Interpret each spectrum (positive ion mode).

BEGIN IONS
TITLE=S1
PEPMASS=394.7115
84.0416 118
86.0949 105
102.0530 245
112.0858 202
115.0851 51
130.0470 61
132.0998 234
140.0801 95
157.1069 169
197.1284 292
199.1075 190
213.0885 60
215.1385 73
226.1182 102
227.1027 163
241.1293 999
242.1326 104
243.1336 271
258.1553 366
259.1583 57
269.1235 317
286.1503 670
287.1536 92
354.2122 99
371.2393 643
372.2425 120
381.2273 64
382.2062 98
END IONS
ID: Low-mass fragments fit 115.0851 C5H11N2O+, 102.0530 C4H8NO2+, 86.0949 C5H12N+. RT 3.2 min.

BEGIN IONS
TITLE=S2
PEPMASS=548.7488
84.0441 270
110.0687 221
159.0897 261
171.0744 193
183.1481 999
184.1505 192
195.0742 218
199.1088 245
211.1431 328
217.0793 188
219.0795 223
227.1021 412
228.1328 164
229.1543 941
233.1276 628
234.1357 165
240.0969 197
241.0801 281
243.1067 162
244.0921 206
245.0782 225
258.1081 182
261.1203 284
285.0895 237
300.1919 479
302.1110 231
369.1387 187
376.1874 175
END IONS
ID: Low-mass fragments fit 84.0441 C4H6NO+. RT 3.2 min.

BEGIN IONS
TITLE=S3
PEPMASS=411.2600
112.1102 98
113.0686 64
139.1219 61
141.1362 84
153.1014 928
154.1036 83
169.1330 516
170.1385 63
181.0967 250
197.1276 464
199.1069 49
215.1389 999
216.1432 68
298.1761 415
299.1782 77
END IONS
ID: Ion C20H35N4O5+, likely [M+H]+ of C20H34N4O5; structure open. Estimated probability 0.86. RT 3.1 min.

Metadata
Organism: Staphylococcus aureus
Instrument: impact
Method: positive polarity, MS2
Time: 2.25 h
Strain: D712
Medium: CA-MHB
Dataset: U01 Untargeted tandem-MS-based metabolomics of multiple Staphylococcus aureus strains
